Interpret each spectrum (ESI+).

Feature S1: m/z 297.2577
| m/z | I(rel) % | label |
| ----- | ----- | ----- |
| 57.070 | 6 | C4H9+ |
| 59.049 | 4 |  |
| 81.070 | 12 | C6H9+ |
| 90.021 | 5 |  |
| 93.070 | 6 | C7H9+ |
| 95.085 | 26 | C7H11+ |
| 107.085 | 6 | C8H11+ |
| 109.101 | 9 | C8H13+ |
| 119.085 | 6 | C9H11+ |
| 135.117 | 6 | C10H15+ |
| 147.116 | 7 | C11H15+ |
| 163.149 | 7 | C12H19+ |
| 176.939 | 6 |  |
| 227.180 | 6 | C17H23+ (C5H10 lost) |
| 297.257 | 100 | C22H33+ precursor |
-> Tentative composition C22H33+. Confidence 0.76. Eluted at 349 s.

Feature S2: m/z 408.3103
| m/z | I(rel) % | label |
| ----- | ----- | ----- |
| 81.070 | 6 | C6H9+ |
| 95.086 | 6 | C7H11+ |
| 107.086 | 7 | C8H11+ |
| 119.086 | 7 | C9H11+ |
| 121.101 | 7 | C9H13+ |
| 133.101 | 6 | C10H13+ |
| 135.117 | 5 | C10H15+ |
| 145.101 | 5 | C11H13+ |
| 159.117 | 7 | C12H15+ |
| 213.164 | 9 | C16H21+ |
| 319.242 | 9 | C24H31+ (H11NO4 lost) |
| 337.253 | 44 | C24H33O+ (H9NO3 lost) |
| 338.255 | 9 |  |
| 355.263 | 100 | C24H35O2+ (2 H2O + NH3 lost) |
| 356.267 | 20 |  |
| 373.274 | 33 | C24H37O3+ (H2O + NH3 lost) |
| 374.278 | 6 |  |
| 408.311 | 5 | C24H42NO4+ precursor |
-> [M+NH4]+ of C24H38O4; a weak lead is 7alpha-hydroxy-3-oxo-5beta-cholan-24-oate, CC(CCC(=O)O)C1CCC2C3C(O)CC4CC(=O)CCC4(C)C3CCC12C or something close to it. Confidence 0.68. Eluted at 347 s.
Structure candidates for C24H38O4 [M+NH4]+, most likely first: 0.30 Apocholic acid, CC(CCC(=O)O)C1CCC2=C3CCC4CC(O)CCC4(C)C3CC(O)C21C; 0.12 7alpha-hydroxy-3-oxo-5beta-cholan-24-oate, CC(CCC(=O)O)C1CCC2C3C(O)CC4CC(=O)CCC4(C)C3CCC12C; 0.58 none of these

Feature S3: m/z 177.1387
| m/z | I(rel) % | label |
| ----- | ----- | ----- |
| 81.070 | 5 | C6H9+ (C5H8N2 lost) |
| 95.085 | 8 | C7H11+ (C4H6N2 lost) |
| 107.085 | 16 | C8H11+ (C3H6N2 lost) |
| 119.049 | 17 |  |
| 121.101 | 20 | C9H13+ (C2H4N2 lost) |
| 124.019 | 4 |  |
| 134.096 | 44 | C9H12N+ (C2H5N lost) |
| 154.974 | 5 |  |
| 177.139 | 100 | C11H17N2+ precursor |
-> Ion C11H17N2+, likely [M+H]+ of C11H16N2; structure open. Confidence 0.88. Eluted at 374 s.
Structure candidates for C11H16N2 [M+H]+, most likely first: 0.10 1-(3-Methylphenyl)piperazine, Cc1cccc(N2CCNCC2)c1; 0.06 1-(4-methylphenyl)piperazine, Cc1ccc(N2CCNCC2)cc1; 0.04 Ortho-Methylphenylpiperazine, Cc1ccccc1N1CCNCC1; 0.80 none of these

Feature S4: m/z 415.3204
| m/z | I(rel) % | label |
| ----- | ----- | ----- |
| 83.086 | 7 | C6H11+ |
| 95.085 | 13 | C7H11+ |
| 107.085 | 16 | C8H11+ |
| 109.101 | 14 | C8H13+ |
| 119.085 | 29 | C9H11+ |
| 121.101 | 14 | C9H13+ |
| 133.101 | 11 | C10H13+ |
| 135.079 | 8 |  |
| 143.086 | 7 | C11H11+ |
| 145.101 | 12 | C11H13+ |
| 147.116 | 8 | C11H15+ |
| 149.132 | 8 | C11H17+ |
| 159.117 | 12 | C12H15+ |
| 161.133 | 12 | C12H17+ |
| 173.132 | 8 | C13H17+ |
| 255.210 | 9 | C19H27+ |
| 397.310 | 100 | C27H41O2+ (H2O lost) |
| 398.314 | 13 |  |
-> [M+H-2H2O]+ of C27H46O5; a weak lead is trihydroxycholestanoic acid, CC(CCCC(C)C1CCC2C3C(O)CC4CC(O)CCC4(C)C3CC(O)C12C)C(=O)O or something close to it. Confidence 0.64. Eluted at 351 s.
Structure candidates for C27H46O5 [M+H-2H2O]+, most likely first: 0.16 trihydroxycholestanoic acid, CC(CCCC(C)C1CCC2C3C(O)CC4CC(O)CCC4(C)C3CC(O)C12C)C(=O)O; 0.03 CCC1C(O)C2C(CC(O)C3(C)C(C(C)CC(C)C(=O)O)CCC23)C2(C)CCC(O)CC12; 0.81 none of these

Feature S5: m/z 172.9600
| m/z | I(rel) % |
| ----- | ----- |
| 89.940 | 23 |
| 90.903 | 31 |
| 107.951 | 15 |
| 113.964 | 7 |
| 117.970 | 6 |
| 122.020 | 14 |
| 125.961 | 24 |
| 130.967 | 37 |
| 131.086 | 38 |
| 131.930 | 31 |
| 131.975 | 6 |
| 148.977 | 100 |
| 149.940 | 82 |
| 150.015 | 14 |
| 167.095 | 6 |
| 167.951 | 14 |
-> Reads as inorganic or metal-containing ion. Confidence 0.80. Eluted at 377 s.

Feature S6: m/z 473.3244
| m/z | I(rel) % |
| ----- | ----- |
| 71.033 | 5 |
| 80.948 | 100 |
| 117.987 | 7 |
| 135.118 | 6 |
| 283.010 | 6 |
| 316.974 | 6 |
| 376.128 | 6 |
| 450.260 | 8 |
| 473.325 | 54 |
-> Tentative composition C29H45O5+. A better scan would help confirm this. Much of the strong signal is not assigned to this ion. Eluted at 350 s.

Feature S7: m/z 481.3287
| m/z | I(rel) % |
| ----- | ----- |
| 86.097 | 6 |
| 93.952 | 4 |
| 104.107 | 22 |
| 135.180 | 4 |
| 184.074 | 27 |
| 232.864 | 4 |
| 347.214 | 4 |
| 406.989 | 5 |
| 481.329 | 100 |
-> By mass alone: 104.107 C5H14NO+, 86.097 C5H12N+. Eluted at 355 s.

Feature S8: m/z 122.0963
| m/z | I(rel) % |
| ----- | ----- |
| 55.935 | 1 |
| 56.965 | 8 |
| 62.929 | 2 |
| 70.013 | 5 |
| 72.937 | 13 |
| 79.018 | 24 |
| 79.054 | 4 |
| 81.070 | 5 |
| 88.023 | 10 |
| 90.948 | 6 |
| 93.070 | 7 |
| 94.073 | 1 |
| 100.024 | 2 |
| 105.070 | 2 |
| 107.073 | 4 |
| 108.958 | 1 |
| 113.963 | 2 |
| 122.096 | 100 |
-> Ion C8H12N+, likely [M+H]+ of C8H11N; structure open. Eluted at 349 s.

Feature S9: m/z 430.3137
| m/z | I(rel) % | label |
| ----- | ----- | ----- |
| 75.027 | 100 | C3H7S+ |
| 92.053 | 27 | C3H10NS+ |
| 93.070 | 4 |  |
| 95.086 | 5 | C7H11+ |
| 107.086 | 4 |  |
| 135.117 | 5 | C10H15+ |
| 145.102 | 4 |  |
| 147.117 | 4 |  |
| 161.133 | 4 |  |
| 174.095 | 7 | C8H16NOS+ |
| 199.149 | 3 |  |
| 201.164 | 4 | C15H21+ |
| 215.181 | 6 |  |
| 339.270 | 6 | C21H39OS+ (C6H5N lost) |
| 364.363 | 4 |  |
| 430.314 | 47 | C27H44NOS+ precursor |
-> Ion C27H44NOS+, likely [M+H-2H2O]+ of C27H47NO3S; structure open. Confidence 0.79. Eluted at 356 s.
Structure candidates for C27H47NO3S [M+H-2H2O]+, most likely first: 0.24 CSCCNC(=O)CCC(C)C1CCC2C3C(O)CC4CC(O)CCC4(C)C3CCC12C; 0.11 CSCCNC(=O)CCC(C)C1CCC2C3CC(O)C4CC(O)CCC4(C)C3CCC12C (in silico); 0.04 CSCCNC(=O)CCC(C)C1CCC2C3CCC4CC(O)CCC4(C)C3CC(O)C12C; 0.61 none of these

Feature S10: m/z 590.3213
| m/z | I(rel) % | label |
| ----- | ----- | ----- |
| 72.990 | 4 |  |
| 83.921 | 4 |  |
| 84.993 | 5 | C3HO3+ |
| 86.097 | 21 | C5H12N+ |
| 104.107 | 100 | C5H14NO+ |
| 146.982 | 19 | C2H5NaO4P+ |
| 531.247 | 10 | C27H41NaO7P+ (C3H9N lost) |
-> A weak lead: LPC 22:6, C30H50NO7P, [M+Na]+. Confidence 0.60. Eluted at 363 s.

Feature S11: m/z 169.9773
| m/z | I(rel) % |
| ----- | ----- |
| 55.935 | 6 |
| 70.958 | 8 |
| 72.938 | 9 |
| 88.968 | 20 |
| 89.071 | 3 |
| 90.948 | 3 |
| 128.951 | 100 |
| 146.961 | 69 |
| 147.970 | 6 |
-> Reads as inorganic or metal-containing ion. Confidence 0.80. Eluted at 352 s.

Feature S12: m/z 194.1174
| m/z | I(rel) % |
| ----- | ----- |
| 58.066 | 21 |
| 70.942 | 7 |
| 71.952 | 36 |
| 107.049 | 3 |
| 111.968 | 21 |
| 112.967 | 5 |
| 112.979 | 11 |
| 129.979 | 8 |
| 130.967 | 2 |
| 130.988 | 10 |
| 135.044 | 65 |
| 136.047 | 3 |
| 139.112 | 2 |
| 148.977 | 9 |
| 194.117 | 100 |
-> Ion C11H16NO2+, likely [M]+ of C11H16NO2; structure open. Eluted at 362 s.

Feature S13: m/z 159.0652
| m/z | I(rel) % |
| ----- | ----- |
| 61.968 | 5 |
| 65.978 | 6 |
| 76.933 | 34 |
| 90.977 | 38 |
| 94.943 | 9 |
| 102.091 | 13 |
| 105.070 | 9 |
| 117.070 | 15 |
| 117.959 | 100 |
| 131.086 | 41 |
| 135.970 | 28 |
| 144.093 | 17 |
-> Reads as inorganic or metal-containing ion. A better scan would help confirm this. Confidence 0.78. Eluted at 364 s.

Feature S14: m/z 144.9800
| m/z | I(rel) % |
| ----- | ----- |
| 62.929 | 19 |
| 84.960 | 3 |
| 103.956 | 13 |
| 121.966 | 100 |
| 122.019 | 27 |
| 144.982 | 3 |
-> Reads as inorganic or metal-containing ion. Confidence 0.80. Eluted at 385 s.

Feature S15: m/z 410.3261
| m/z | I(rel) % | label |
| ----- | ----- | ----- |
| 51.945 | 17 |  |
| 95.086 | 21 | C7H11+ |
| 99.959 | 23 |  |
| 202.253 | 20 |  |
| 332.239 | 22 |  |
| 357.278 | 100 | C24H37O2+ (2 H2O + NH3 lost) |
| 407.024 | 26 |  |
-> Ion C24H44NO4+, likely [M+NH4]+ of C24H40O4; structure open. Confidence 0.70. Eluted at 343 s.
Structure candidates for C24H40O4 [M+NH4]+, most likely first: 0.29 Hyodeoxycholic acid, CC(CCC(=O)O)C1CCC2C3CC(O)C4CC(O)CCC4(C)C3CCC12C; 0.04 Isodeoxycholic acid, CC(CCC(=O)O)C1CCC2C3C(O)CC4CCCCC4(C)C3CC(O)C12C; 0.04 CCCC(C)C1C(O)(O)CC2C3CCC4CCCCC4(C(=O)O)C3CCC21C; 0.03 CC1C(O)C2C3CCC(CCCC(=O)O)C3(C)CCC2C2(C)CCC(O)CC12; 0.03 Deoxycholic acid, CC(CCC(=O)O)C1CCC2C3CCC4CC(O)CCC4(C)C3CC(O)C12C; 0.57 none of these

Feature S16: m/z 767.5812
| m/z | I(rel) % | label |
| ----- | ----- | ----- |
| 81.070 | 5 | C6H9+ |
| 95.086 | 6 | C7H11+ |
| 107.085 | 7 | C8H11+ |
| 121.101 | 6 | C9H13+ |
| 135.117 | 9 | C10H15+ |
| 147.117 | 6 | C11H15+ |
| 149.133 | 7 | C11H17+ |
| 161.133 | 6 | C12H17+ |
| 175.148 | 5 | C13H19+ |
| 189.164 | 5 | C14H21+ |
| 195.138 | 7 | C12H19O2+ |
| 215.180 | 10 | C16H23+ |
| 221.154 | 6 | C14H21O2+ |
| 243.211 | 5 | C18H27+ |
| 321.257 | 6 | C24H33+ |
| 339.270 | 12 | C24H35O+ |
| 357.279 | 100 | C24H37O2+ |
| 358.282 | 13 |  |
-> [M+H]+ of C48H78O7; a weak lead is CC(CCC(=O)OC1CCC2(C)C(CCC3C2CC(O)C2(C)C(C(C)CCC(=O)O)CCC32)C1)C1CCC2C3CCC4CC(O)CCC4(C)C3CC(O)C12C or something close to it. Confidence 0.51. Eluted at 345 s.

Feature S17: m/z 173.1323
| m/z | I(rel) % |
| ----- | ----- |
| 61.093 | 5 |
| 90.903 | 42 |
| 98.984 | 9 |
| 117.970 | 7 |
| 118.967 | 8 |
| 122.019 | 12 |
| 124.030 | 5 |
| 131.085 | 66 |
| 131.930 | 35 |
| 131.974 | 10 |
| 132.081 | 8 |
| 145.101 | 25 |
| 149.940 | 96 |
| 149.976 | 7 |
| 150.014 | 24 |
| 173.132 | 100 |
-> Tentative composition C13H17+. Eluted at 363 s.

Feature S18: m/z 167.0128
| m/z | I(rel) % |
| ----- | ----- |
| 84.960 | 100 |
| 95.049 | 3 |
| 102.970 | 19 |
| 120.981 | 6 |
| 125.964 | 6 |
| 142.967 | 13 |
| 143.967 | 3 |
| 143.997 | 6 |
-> Reads as inorganic or metal-containing ion. Confidence 0.80. Eluted at 357 s.

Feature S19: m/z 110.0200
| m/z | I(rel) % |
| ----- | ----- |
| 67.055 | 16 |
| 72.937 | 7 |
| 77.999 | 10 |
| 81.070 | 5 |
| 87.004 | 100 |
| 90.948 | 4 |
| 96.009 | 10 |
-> Unknown. Eluted at 349 s.

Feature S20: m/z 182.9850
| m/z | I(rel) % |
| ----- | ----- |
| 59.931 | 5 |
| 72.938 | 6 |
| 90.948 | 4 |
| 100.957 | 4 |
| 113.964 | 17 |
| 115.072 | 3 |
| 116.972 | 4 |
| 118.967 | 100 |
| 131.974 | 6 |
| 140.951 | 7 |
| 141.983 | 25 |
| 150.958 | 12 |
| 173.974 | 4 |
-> Reads as inorganic or metal-containing ion. Confidence 0.80. Eluted at 369 s.

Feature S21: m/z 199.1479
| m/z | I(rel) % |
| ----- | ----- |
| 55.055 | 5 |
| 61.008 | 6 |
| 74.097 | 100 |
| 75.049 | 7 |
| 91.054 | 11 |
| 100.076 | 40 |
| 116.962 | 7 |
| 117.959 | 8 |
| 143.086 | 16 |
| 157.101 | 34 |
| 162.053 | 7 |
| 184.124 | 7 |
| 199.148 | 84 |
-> Tentative composition C15H19+. Eluted at 367 s.

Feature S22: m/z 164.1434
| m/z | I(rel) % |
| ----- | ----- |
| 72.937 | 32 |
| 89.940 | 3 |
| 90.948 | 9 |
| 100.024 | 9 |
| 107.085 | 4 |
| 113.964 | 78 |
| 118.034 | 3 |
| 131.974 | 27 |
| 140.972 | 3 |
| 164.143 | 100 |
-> Reads as inorganic or metal-containing ion. Confidence 0.80. Eluted at 354 s.

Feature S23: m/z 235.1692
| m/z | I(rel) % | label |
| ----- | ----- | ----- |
| 50.963 | 1 |  |
| 57.070 | 17 | C4H9+ (*C(C)(C)C) |
| 63.020 | 2 |  |
| 77.973 | 2 |  |
| 95.086 | 2 | C7H11+ |
| 133.100 | 2 | C10H13+ |
| 139.014 | 2 |  |
| 179.107 | 23 | C11H15O2+ (*c1cc(C=O)cc(C(C)(C)C)c1O) |
| 235.169 | 100 | C15H23O2+ precursor |
-> Likely 3,5-Ditert-butyl-4-hydroxybenzaldehyde, CC(C)(C)c1cc(C=O)cc(C(C)(C)C)c1O (C15H22O2, [M+H]+). Confidence 0.86. Eluted at 377 s.
Structure candidates for C15H22O2 [M+H]+, most likely first: 0.86 3,5-Ditert-butyl-4-hydroxybenzaldehyde, CC(C)(C)c1cc(C=O)cc(C(C)(C)C)c1O; 0.06 3,5-Di-tert-butylsalicylaldehyde, CC(C)(C)c1cc(C=O)c(O)c(C(C)(C)C)c1; 0.08 none of these

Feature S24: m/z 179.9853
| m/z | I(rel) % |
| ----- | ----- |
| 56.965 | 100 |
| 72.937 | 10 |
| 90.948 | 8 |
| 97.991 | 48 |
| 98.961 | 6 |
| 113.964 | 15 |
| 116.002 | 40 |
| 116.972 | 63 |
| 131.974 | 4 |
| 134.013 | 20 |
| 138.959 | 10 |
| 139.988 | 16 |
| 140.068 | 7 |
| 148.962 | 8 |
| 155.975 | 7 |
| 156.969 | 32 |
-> Reads as inorganic or metal-containing ion. Confidence 0.80. Eluted at 363 s.

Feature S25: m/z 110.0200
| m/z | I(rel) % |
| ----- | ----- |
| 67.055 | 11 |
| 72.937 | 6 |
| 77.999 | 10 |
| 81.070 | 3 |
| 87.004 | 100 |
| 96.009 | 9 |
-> Reads as magnesium adduct ion (MgC2H4N3O+). A better scan would help confirm this. Confidence 0.90. Eluted at 382 s.

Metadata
Organism: Rattus
MS platform: Q Exactive
Preparation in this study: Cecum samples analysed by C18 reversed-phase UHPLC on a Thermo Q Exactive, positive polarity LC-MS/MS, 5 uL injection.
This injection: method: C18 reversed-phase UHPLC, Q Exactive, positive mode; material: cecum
Data set: SEED - Rat Cecum
